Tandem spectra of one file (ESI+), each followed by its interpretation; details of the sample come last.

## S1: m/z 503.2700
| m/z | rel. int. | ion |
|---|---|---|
| 277.101 | 9 |  |
| 259.092 | 31 | C10H15N2O6+ |
| 244.166 | 14 | C11H22N3O3+ |
| 243.134 | 7 | C11H19N2O4+ |
| 241.083 | 14 | C10H13N2O5+ |
| 229.156 | 7 |  |
| 227.176 | 13 | C12H23N2O2+ |
| 199.181 | 31 | C11H23N2O+ |
| 148.061 | 7 | C5H10NO4+ |
| 130.050 | 8 | C5H8NO3+ |
| 129.102 | 13 |  |
| 102.055 | 7 | C4H8NO2+ |
| 101.071 | 10 | C4H9N2O+ |
| 86.097 | 100 | C5H12N+ |
| 84.081 | 6 | C5H10N+ |
| 84.044 | 19 | C4H6NO+ |
| 72.081 | 18 | C4H10N+ |
| 70.065 | 21 | C4H8N+ |
-> Tentative composition C22H39N4O9+. Estimated probability 0.62. Retention time: 109 s.
Chance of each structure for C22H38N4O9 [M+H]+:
- CC(C)CC(N)C(=O)NC(CC(C)C)C(=O)NC(CCC(=O)O)C(=O)NC(CCC(=O)O)C(=O)O (in silico), p=0.14
- none of these, p=0.86

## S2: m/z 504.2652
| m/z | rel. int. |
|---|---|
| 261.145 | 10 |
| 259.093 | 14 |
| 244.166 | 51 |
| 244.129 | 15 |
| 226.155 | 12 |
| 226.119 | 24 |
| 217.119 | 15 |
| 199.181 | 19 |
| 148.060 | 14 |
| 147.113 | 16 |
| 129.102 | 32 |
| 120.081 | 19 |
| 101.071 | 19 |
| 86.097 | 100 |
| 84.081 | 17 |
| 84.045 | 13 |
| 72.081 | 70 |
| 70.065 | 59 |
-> By mass alone: 147.113 C6H15N2O2+, 120.081 C8H10N+, 101.071 C4H9N2O+, 86.097 C5H12N+, 84.081 C5H10N+, 84.045 C4H6NO+, 72.081 C4H10N+, 70.065 C4H8N+. No formula scored well. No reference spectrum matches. Retention time: 106 s.

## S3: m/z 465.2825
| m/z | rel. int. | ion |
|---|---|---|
| 261.090 | 22 |  |
| 251.151 | 52 | C12H19N4O2+ |
| 237.135 | 42 | C11H17N4O2+ |
| 237.091 | 13 | C16H13O2+ |
| 229.119 | 26 |  |
| 223.156 | 52 | C11H19N4O+ |
| 209.140 | 55 | C10H17N4O+ |
| 201.123 | 40 | C9H17N2O3+ |
| 178.134 | 15 | C10H16N3+ |
| 164.118 | 18 | C9H14N3+ |
| 159.113 | 25 | C7H15N2O2+ |
| 138.066 | 13 | C6H8N3O+ |
| 110.071 | 100 | C5H8N3+ |
| 104.053 | 67 |  |
| 86.097 | 49 | C5H12N+ |
| 72.081 | 30 | C4H10N+ |
| 70.065 | 37 | C4H8N+ |
| 56.050 | 13 | C3H6N+ |
-> Likely formula C22H36N6O5 ([M+H]+, ion C22H37N6O5+). Likely class: Polypeptides. This scan alone may not settle the call. Estimated probability 0.88. Retention time: 107 s.
Chance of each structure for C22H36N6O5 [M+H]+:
- CCC(C)C(NC(=O)C(NC(=O)C1CCCN1C(=O)C(N)Cc1cnc[nH]1)C(C)C)C(=O)O (in silico), p=0.06
- CC(C)CC(NC(=O)C(NC(=O)C1CCCN1C(=O)C(N)Cc1cnc[nH]1)C(C)C)C(=O)O (in silico), p=0.05
- none of these, p=0.89

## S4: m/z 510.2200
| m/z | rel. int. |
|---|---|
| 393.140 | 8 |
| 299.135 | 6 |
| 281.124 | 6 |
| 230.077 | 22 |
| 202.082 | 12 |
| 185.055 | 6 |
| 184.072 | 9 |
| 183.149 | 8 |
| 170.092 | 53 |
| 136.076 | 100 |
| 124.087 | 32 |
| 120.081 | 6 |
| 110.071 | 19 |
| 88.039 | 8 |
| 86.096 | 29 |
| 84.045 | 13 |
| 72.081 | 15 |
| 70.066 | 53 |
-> By mass alone: 170.092 C7H12N3O2+, 136.076 C8H10NO+, 124.087 C6H10N3+, 120.081 C8H10N+, 110.071 C5H8N3+, 88.039 C3H6NO2+, 86.096 C5H12N+, 84.045 C4H6NO+, 72.081 C4H10N+, 70.066 C4H8N+. No formula scored well. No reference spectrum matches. Retention time: 103 s.

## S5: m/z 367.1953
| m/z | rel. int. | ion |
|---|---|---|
| 367.196 | 100 | precursor |
| 268.127 | 33 | C10H19N3NaO4+ (loss of C5H9NO) |
| 254.111 | 41 | C9H17N3NaO4+ (loss of C6H11NO) |
| 251.150 | 7 | C12H19N4O2+ (loss of C3H9NaO3) |
| 219.150 | 14 | C13H19N2O+ (loss of C2H9N2NaO4) |
| 156.077 | 50 | C6H10N3O2+ |
| 155.043 | 39 | C4H8N2NaO3+ |
| 136.076 | 8 | C8H10NO+ |
| 129.102 | 6 |  |
| 121.084 | 4 |  |
| 120.081 | 46 | C8H10N+ |
| 110.071 | 41 | C5H8N3+ |
| 102.055 | 7 | C4H8NO2+ |
| 86.097 | 46 | C5H12N+ |
| 84.081 | 9 | C5H10N+ |
| 84.045 | 10 | C4H6NO+ |
| 72.081 | 24 | C4H10N+ |
| 70.066 | 27 | C4H8N+ |
-> Likely formula C15H28N4O5 ([M+Na]+, ion C15H28N4NaO5+). Estimated probability 0.78. Retention time: 104 s.

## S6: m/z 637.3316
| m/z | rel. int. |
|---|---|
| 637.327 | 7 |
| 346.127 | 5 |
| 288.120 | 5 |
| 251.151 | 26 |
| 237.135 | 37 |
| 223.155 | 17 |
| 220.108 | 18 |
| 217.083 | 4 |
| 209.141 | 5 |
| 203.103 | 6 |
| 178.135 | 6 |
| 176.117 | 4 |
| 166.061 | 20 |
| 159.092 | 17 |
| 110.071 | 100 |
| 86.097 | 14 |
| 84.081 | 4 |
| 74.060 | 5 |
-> By mass alone: 159.092 C10H11N2+, 110.071 C5H8N3+, 86.097 C5H12N+. No formula scored well. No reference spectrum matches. Retention time: 105 s.

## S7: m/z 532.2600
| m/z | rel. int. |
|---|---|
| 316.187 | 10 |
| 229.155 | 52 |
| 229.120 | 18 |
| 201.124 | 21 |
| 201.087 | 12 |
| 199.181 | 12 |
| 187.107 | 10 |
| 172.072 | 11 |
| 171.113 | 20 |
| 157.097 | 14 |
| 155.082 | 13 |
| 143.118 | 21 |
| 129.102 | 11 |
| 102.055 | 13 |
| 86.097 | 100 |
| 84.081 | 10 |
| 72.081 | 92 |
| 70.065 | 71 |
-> By mass alone: 172.072 C6H10N3O3+, 155.082 C7H11N2O2+, 143.118 C7H15N2O+, 102.055 C4H8NO2+, 86.097 C5H12N+, 84.081 C5H10N+, 72.081 C4H10N+, 70.065 C4H8N+. No formula scored well. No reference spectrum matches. Retention time: 113 s.

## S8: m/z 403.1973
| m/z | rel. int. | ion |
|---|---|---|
| 403.197 | 7 | precursor |
| 385.188 | 5 | C20H25N4O4+ (loss of H2O) |
| 306.144 | 8 | C15H20N3O4+ (loss of C5H7NO) |
| 289.118 | 16 | C15H17N2O4+ (loss of C5H10N2O) |
| 284.139 | 29 | C16H18N3O2+ (loss of C4H9NO3) |
| 256.145 | 32 | C15H18N3O+ (loss of C5H9NO4) |
| 229.118 | 8 | C10H17N2O4+ (loss of C10H10N2O) |
| 183.113 | 5 | C9H15N2O2+ |
| 159.092 | 35 | C10H11N2+ |
| 157.097 | 7 | C7H13N2O2+ |
| 130.065 | 6 | C9H8N+ |
| 129.102 | 13 |  |
| 125.071 | 53 | C6H9N2O+ |
| 110.071 | 5 | C5H8N3+ |
| 86.097 | 40 | C5H12N+ |
| 86.060 | 5 | C4H8NO+ |
| 72.081 | 18 | C4H10N+ |
| 70.065 | 100 | C4H8N+ |
-> [M+H]+ of C20H26N4O5; a weak lead is CC(O)C(NC(=O)C(Cc1c[nH]c2ccccc12)NC(=O)C1CCCN1)C(=O)O or something close to it. Likely class: Carboxylic acids and derivatives. Estimated probability 0.66. Retention time: 106 s.
Chance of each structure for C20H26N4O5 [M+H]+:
- CC(O)C(NC(=O)C(Cc1c[nH]c2ccccc12)NC(=O)C1CCCN1)C(=O)O, p=0.66
- none of these, p=0.34

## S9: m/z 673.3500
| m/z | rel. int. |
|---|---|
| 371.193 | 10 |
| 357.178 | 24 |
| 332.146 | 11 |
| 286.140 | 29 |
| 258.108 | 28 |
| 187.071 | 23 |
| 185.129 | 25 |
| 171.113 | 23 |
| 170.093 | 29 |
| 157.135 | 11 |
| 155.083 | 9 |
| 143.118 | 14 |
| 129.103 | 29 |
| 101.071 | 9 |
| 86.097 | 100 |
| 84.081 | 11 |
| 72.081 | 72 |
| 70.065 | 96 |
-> By mass alone: 171.113 C8H15N2O2+, 143.118 C7H15N2O+, 101.071 C4H9N2O+, 86.097 C5H12N+, 84.081 C5H10N+, 72.081 C4H10N+, 70.065 C4H8N+. No formula scored well. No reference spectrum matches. Retention time: 113 s.

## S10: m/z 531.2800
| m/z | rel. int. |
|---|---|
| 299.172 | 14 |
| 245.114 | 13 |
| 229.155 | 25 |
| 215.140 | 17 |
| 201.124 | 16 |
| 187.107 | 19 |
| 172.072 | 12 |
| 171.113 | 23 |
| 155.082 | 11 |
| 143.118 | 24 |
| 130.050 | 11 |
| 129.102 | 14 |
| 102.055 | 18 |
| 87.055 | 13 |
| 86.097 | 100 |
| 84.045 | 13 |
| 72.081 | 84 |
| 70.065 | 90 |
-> By mass alone: 171.113 C8H15N2O2+, 155.082 C7H11N2O2+, 143.118 C7H15N2O+, 130.050 C5H8NO3+, 102.055 C4H8NO2+, 87.055 C3H7N2O+, 86.097 C5H12N+, 84.045 C4H6NO+, 72.081 C4H10N+, 70.065 C4H8N+. No formula scored well. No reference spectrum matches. Retention time: 110 s.

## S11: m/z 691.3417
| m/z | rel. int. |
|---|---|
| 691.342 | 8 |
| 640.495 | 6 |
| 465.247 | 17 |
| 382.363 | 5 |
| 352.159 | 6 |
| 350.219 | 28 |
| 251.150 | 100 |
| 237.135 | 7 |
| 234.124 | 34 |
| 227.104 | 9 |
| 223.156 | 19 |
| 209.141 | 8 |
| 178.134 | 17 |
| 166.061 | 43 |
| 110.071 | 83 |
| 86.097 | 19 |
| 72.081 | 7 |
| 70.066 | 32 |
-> By mass alone: 110.071 C5H8N3+, 86.097 C5H12N+, 72.081 C4H10N+, 70.066 C4H8N+. No formula scored well. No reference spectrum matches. Retention time: 105 s.

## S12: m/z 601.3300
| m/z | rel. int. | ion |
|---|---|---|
| 348.078 | 7 | C10H14N5O9+ |
| 227.102 | 7 | C10H15N2O4+ |
| 201.123 | 10 | C9H17N2O3+ |
| 199.181 | 7 | C11H23N2O+ |
| 195.088 | 19 | C8H11N4O2+ |
| 187.108 | 71 | C8H15N2O3+ |
| 187.072 | 7 |  |
| 185.071 | 20 | C11H9N2O+ |
| 157.077 | 43 | C10H9N2+ |
| 129.103 | 31 |  |
| 110.072 | 49 | C5H8N3+ |
| 102.055 | 7 | C4H8NO2+ |
| 95.061 | 7 | C5H7N2+ |
| 86.097 | 54 | C5H12N+ |
| 84.081 | 10 | C5H10N+ |
| 84.045 | 8 | C4H6NO+ |
| 72.081 | 28 | C4H10N+ |
| 70.065 | 100 | C4H8N+ |
-> Tentative composition C25H45N8O9+. This ion alone may not settle the call. Estimated probability 0.87. Retention time: 102 s.

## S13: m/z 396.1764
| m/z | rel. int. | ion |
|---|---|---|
| 251.103 | 33 | C12H15N2O4+ (loss of C6H11NO3) |
| 233.093 | 21 | C12H13N2O3+ (loss of C6H13NO4) |
| 231.096 | 41 |  |
| 203.103 | 86 | C8H15N2O4+ (loss of C10H11NO3) |
| 185.092 | 14 | C8H13N2O3+ |
| 168.066 | 15 | C8H10NO3+ |
| 140.071 | 37 | C7H10NO2+ |
| 136.076 | 100 | C8H10NO+ |
| 120.081 | 19 | C8H10N+ |
| 110.071 | 34 | C5H8N3+ |
| 102.055 | 23 | C4H8NO2+ |
| 101.071 | 14 | C4H9N2O+ |
| 86.096 | 44 | C5H12N+ |
| 84.081 | 20 | C5H10N+ |
| 84.044 | 29 | C4H6NO+ |
| 74.060 | 28 | C3H8NO+ |
| 72.081 | 33 | C4H10N+ |
| 70.065 | 66 | C4H8N+ |
-> [M+H]+ of C18H25N3O7; a weak lead is Thr-Glu-Phe, CC(O)C(N)C(=O)NC(CCC(=O)O)C(=O)NC(Cc1ccccc1)C(=O)O or something close to it. Estimated probability 0.53. Retention time: 104 s.
Chance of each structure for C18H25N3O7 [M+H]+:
- Thr-Glu-Phe, CC(O)C(N)C(=O)NC(CCC(=O)O)C(=O)NC(Cc1ccccc1)C(=O)O, p=0.53
- Glu-Thr-Phe, CC(O)C(NC(=O)C(N)CCC(=O)O)C(=O)NC(Cc1ccccc1)C(=O)O, p=0.06
- none of these, p=0.41

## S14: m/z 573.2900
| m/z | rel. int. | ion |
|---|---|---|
| 308.161 | 9 | C15H22N3O4+ |
| 288.119 | 59 | C11H18N3O6+ |
| 217.082 | 64 |  |
| 212.103 | 10 | C9H14N3O3+ |
| 201.123 | 5 | C9H17N2O3+ |
| 200.139 | 9 | C9H18N3O2+ |
| 189.087 | 11 | C7H13N2O4+ |
| 187.108 | 18 | C8H15N2O3+ |
| 183.150 | 6 | C10H19N2O+ |
| 173.092 | 56 | C7H13N2O3+ |
| 169.133 | 5 | C9H17N2O+ |
| 129.102 | 12 |  |
| 86.097 | 67 | C5H12N+ |
| 84.081 | 6 | C5H10N+ |
| 84.045 | 10 | C4H6NO+ |
| 74.060 | 6 | C3H8NO+ |
| 72.081 | 25 | C4H10N+ |
| 70.065 | 100 | C4H8N+ |
-> Tentative composition C24H41N6O10+. Estimated probability 0.62. Retention time: 111 s.

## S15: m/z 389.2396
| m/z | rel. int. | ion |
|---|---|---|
| 318.145 | 35 |  |
| 258.146 | 11 | C11H20N3O4+ (loss of C6H13NO2) |
| 219.135 | 13 | C9H19N2O4+ (loss of C8H14N2O2) |
| 205.098 | 25 | C11H13N2O2+ (loss of C6H20N2O4) |
| 201.124 | 28 | C9H17N2O3+ (loss of C8H16N2O3) |
| 188.071 | 30 | C11H10NO2+ |
| 185.092 | 14 | C8H13N2O3+ |
| 171.113 | 17 | C8H15N2O2+ |
| 157.097 | 32 | C7H13N2O2+ |
| 143.118 | 29 | C7H15N2O+ |
| 130.050 | 10 | C5H8NO3+ |
| 129.102 | 26 |  |
| 86.097 | 91 | C5H12N+ |
| 86.060 | 39 | C4H8NO+ |
| 84.081 | 13 | C5H10N+ |
| 74.060 | 10 | C3H8NO+ |
| 72.081 | 100 | C4H10N+ |
| 70.065 | 18 | C4H8N+ |
-> Tentative composition C17H33N4O6+. Estimated probability 0.84. Retention time: 102 s.

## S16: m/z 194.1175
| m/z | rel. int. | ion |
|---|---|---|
| 194.118 | 100 | precursor |
| 188.925 | 15 |  |
| 170.914 | 4 |  |
| 135.044 | 57 | C8H7O2+ (loss of C3H9N) |
| 107.049 | 4 | C7H7O+ (loss of C4H9NO) |
| 84.930 | 1 |  |
| 84.045 | 1 |  |
| 80.979 | 1 |  |
| 58.066 | 16 | C3H8N+ (loss of C8H8O2) |
| 56.065 | 1 |  |
-> [M]+ of C11H16NO2; a weak lead is (4-carboxyphenyl)methyl-trimethylazanium, C[N+](C)(C)Cc1ccc(C(=O)O)cc1 or something close to it. Likely class: Benzene and substituted derivatives. Estimated probability 0.52. Retention time: 111 s.
Chance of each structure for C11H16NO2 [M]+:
- (4-carboxyphenyl)methyl-trimethylazanium, C[N+](C)(C)Cc1ccc(C(=O)O)cc1, p=0.43
- (3-carboxyphenyl)methyl-trimethylazanium, C[N+](C)(C)Cc1cccc(C(=O)O)c1, p=0.03
- none of these, p=0.54

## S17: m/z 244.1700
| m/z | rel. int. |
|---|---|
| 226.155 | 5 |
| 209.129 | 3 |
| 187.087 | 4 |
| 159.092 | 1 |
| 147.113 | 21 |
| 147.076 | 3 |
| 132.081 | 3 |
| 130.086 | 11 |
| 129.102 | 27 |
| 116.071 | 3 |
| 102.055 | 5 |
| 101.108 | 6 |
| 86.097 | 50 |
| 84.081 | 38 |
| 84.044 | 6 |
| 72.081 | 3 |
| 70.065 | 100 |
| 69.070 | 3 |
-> Ranked ion formulas (unconfirmed): C16H22NO+ 0.60. The first would be C16H21NO as [M+H]+. Under C16H22NO+: fragment formulas: 86.097 C5H12N+, 84.081 C5H10N+, 84.044 C4H6NO+, 70.065 C4H8N+. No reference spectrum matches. Retention time: 105 s.

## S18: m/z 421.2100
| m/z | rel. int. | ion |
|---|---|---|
| 215.139 | 33 | C10H19N2O3+ |
| 207.080 | 26 |  |
| 203.102 | 11 | C8H15N2O4+ |
| 187.144 | 31 | C9H19N2O2+ |
| 161.075 | 16 | C6H13N2OS+ |
| 159.092 | 18 | C10H11N2+ |
| 159.077 | 20 | C6H11N2O3+ |
| 152.107 | 12 | C9H14NO+ |
| 150.058 | 34 | C5H12NO2S+ |
| 142.123 | 23 | C8H16NO+ |
| 113.071 | 27 | C5H9N2O+ |
| 110.071 | 9 | C5H8N3+ |
| 104.053 | 14 | C4H10NS+ |
| 86.097 | 100 | C5H12N+ |
| 84.045 | 13 | C4H6NO+ |
| 74.060 | 15 | C3H8NO+ |
| 72.081 | 12 | C4H10N+ |
| 70.066 | 31 | C4H8N+ |
-> Likely formula C17H32N4O6S ([M+H]+, ion C17H33N4O6S+). Estimated probability 0.70. Retention time: 108 s.

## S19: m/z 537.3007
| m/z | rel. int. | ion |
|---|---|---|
| 537.302 | 100 | precursor |
| 467.266 | 4 |  |
| 466.264 | 40 |  |
| 420.259 | 20 | C19H35N5NaO4+ (loss of C4H7NO3) |
| 368.199 | 5 |  |
| 367.195 | 51 |  |
| 321.189 | 5 |  |
| 264.169 | 4 | C12H23N3NaO2+ |
| 239.104 | 3 |  |
| 171.112 | 4 | C8H15N2O2+ |
| 136.076 | 7 | C8H10NO+ |
| 129.103 | 3 |  |
| 120.081 | 3 | C8H10N+ |
| 102.055 | 5 | C4H8NO2+ |
| 86.096 | 10 | C5H12N+ |
| 84.045 | 3 | C4H6NO+ |
| 72.081 | 4 | C4H10N+ |
| 70.065 | 9 | C4H8N+ |
-> Likely formula C23H42N6O7 ([M+Na]+, ion C23H42N6NaO7+). This scan alone may not settle the call. Estimated probability 0.81. Retention time: 113 s.

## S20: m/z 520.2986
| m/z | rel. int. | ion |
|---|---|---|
| 288.156 | 14 | C12H22N3O5+ |
| 270.145 | 42 | C12H20N3O4+ |
| 258.160 | 23 | C15H20N3O+ |
| 241.135 | 16 | C15H17N2O+ |
| 233.150 | 8 | C10H21N2O4+ |
| 217.083 | 15 | C8H13N2O5+ |
| 215.140 | 9 | C10H19N2O3+ |
| 187.087 | 8 | C11H11N2O+ |
| 185.165 | 11 | C10H21N2O+ |
| 171.077 | 19 | C7H11N2O3+ |
| 159.092 | 19 | C10H11N2+ |
| 130.065 | 9 | C9H8N+ |
| 129.103 | 8 |  |
| 104.053 | 14 |  |
| 86.097 | 61 | C5H12N+ |
| 72.081 | 100 | C4H10N+ |
| 70.065 | 14 | C4H8N+ |
| 60.045 | 9 | C2H6NO+ |
-> Likely formula C22H41N5O9 ([M+H]+, ion C22H42N5O9+). Likely class: Carboxylic acids and derivatives. This scan alone may not settle the call. Estimated probability 0.86. Retention time: 102 s.
Chance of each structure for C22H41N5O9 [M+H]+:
- Seryl-Threonyl-Valyl-Leucyl-Threonine, CC(C)CC(NC(=O)C(NC(=O)C(NC(=O)C(N)CO)C(C)O)C(C)C)C(=O)NC(C(=O)O)C(C)O, p=0.42
- none of these, p=0.58

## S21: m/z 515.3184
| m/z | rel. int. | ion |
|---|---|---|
| 426.271 | 6 | C20H36N5O5+ (loss of C3H7NO2) |
| 398.278 | 6 | C19H36N5O4+ (loss of C4H7NO3) |
| 327.203 | 23 | C15H27N4O4+ (loss of C8H16N2O3) |
| 317.182 | 6 | C13H25N4O5+ (loss of C10H18N2O2) |
| 299.207 | 9 | C14H27N4O3+ |
| 270.181 | 6 | C13H24N3O3+ |
| 229.155 | 4 | C11H21N2O3+ |
| 228.135 | 26 | C10H18N3O3+ |
| 200.138 | 4 |  |
| 199.144 | 27 | C10H19N2O2+ |
| 189.123 | 7 | C8H17N2O3+ |
| 183.113 | 7 | C9H15N2O2+ |
| 171.149 | 37 | C9H19N2O+ |
| 157.097 | 8 | C7H13N2O2+ |
| 129.102 | 12 |  |
| 86.097 | 6 | C5H12N+ |
| 72.081 | 100 | C4H10N+ |
| 70.065 | 15 | C4H8N+ |
-> Likely formula C23H42N6O7 ([M+H]+, ion C23H43N6O7+). Likely class: Carboxylic acids and derivatives. Estimated probability 0.82. Retention time: 113 s.
Chance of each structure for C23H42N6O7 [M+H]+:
- CC(NC(=O)C(NC(=O)C(C)NC(=O)CNC(=O)C(NC(=O)C(N)C(C)C)C(C)C)C(C)C)C(=O)O (in silico), p=0.13
- none of these, p=0.87

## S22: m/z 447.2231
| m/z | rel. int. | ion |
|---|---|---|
| 332.160 | 26 | C17H22N3O4+ (loss of C5H9NO2) |
| 279.134 | 27 | C14H19N2O4+ (loss of C8H12N2O2) |
| 229.118 | 14 | C10H17N2O4+ |
| 221.114 | 9 | C8H17N2O5+ |
| 203.103 | 9 | C8H15N2O4+ |
| 201.123 | 18 | C9H17N2O3+ |
| 199.180 | 13 | C11H23N2O+ |
| 183.113 | 9 | C9H15N2O2+ |
| 173.129 | 24 | C8H17N2O2+ |
| 169.097 | 98 | C8H13N2O2+ |
| 141.102 | 54 | C7H13N2O+ |
| 136.076 | 49 | C8H10NO+ |
| 129.102 | 9 |  |
| 116.071 | 39 | C5H10NO2+ |
| 86.097 | 100 | C5H12N+ |
| 74.061 | 9 | C3H8NO+ |
| 72.081 | 51 | C4H10N+ |
| 70.065 | 63 | C4H8N+ |
-> Likely formula C22H30N4O6 ([M+H]+, ion C22H31N4O6+). Estimated probability 0.88. Retention time: 112 s.
Chance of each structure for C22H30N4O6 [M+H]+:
- CC(NC(=O)C1CCCN1)C(=O)NC(Cc1ccc(O)cc1)C(=O)N1CCCC1C(=O)O (in silico), p=0.08
- CC(N)C(=O)N1CCCC1C(=O)NC(Cc1ccc(O)cc1)C(=O)N1CCCC1C(=O)O (in silico), p=0.07
- none of these, p=0.85

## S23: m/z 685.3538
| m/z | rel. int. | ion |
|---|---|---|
| 646.298 | 4 |  |
| 553.315 | 5 |  |
| 270.145 | 5 |  |
| 269.161 | 14 |  |
| 251.149 | 5 | C11H23O6+ |
| 223.156 | 4 | C11H19N4O+ |
| 217.082 | 5 |  |
| 212.103 | 21 | C9H14N3O3+ |
| 201.123 | 19 | C9H17N2O3+ |
| 173.129 | 39 | C8H17N2O2+ |
| 171.077 | 4 |  |
| 156.077 | 100 | C6H10N3O2+ |
| 152.058 | 6 | C5H6N5O+ |
| 146.155 | 4 |  |
| 110.071 | 53 | C5H8N3+ |
| 87.055 | 5 | C3H7N2O+ |
| 86.097 | 24 | C5H12N+ |
| 70.066 | 31 | C4H8N+ |
-> Likely formula C29H48N8O11 ([M+H]+, ion C29H49N8O11+). Estimated probability 0.75. Retention time: 111 s.

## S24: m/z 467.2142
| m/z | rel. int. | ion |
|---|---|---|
| 297.108 | 26 | C13H17N2O6+ (loss of C8H14N2O2) |
| 187.071 | 5 | C7H11N2O4+ |
| 166.087 | 4 |  |
| 159.113 | 5 | C7H15N2O2+ |
| 159.077 | 5 | C6H11N2O3+ |
| 152.057 | 12 |  |
| 143.118 | 21 | C7H15N2O+ |
| 136.076 | 100 | C8H10NO+ |
| 129.102 | 8 |  |
| 120.081 | 15 | C8H10N+ |
| 110.071 | 16 | C5H8N3+ |
| 102.055 | 12 | C4H8NO2+ |
| 88.040 | 5 | C3H6NO2+ |
| 86.097 | 31 | C5H12N+ |
| 84.081 | 9 | C5H10N+ |
| 84.045 | 4 | C4H6NO+ |
| 72.081 | 24 | C4H10N+ |
| 70.066 | 42 | C4H8N+ |
-> Tentative composition C21H31N4O8+. Estimated probability 0.55. Retention time: 103 s.

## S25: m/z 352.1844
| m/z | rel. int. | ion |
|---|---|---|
| 352.184 | 39 | precursor |
| 308.158 | 100 | C13H23N3NaO4+ (loss of C2H4O) |
| 251.137 | 12 | C11H20N2NaO3+ (loss of C4H7NO2) |
| 235.119 | 2 |  |
| 166.061 | 3 |  |
| 156.077 | 8 | C6H10N3O2+ (loss of C9H17NaO3) |
| 136.076 | 6 | C8H10NO+ |
| 129.102 | 10 |  |
| 120.081 | 9 | C8H10N+ |
| 110.071 | 15 | C5H8N3+ |
| 102.055 | 2 |  |
| 88.039 | 2 |  |
| 86.097 | 36 | C5H12N+ |
| 84.081 | 9 | C5H10N+ |
| 84.044 | 8 | C4H6NO+ |
| 74.060 | 3 |  |
| 72.081 | 20 | C4H10N+ |
| 70.065 | 19 | C4H8N+ |
-> Tentative composition C15H27N3NaO5+. Estimated probability 0.59. Retention time: 103 s.

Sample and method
Organism or sample type: Mus musculus
MS platform: Q Exactive
Study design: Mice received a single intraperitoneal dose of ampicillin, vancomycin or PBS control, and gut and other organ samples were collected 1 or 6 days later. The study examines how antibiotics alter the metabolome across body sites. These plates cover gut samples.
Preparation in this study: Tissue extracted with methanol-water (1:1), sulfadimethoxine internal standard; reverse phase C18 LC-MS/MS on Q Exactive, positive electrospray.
Extract: methanol-water (1:1)
Method: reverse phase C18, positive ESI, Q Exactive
Material: duodenum
Data set: ABX 3D Mouse Plates 1-16
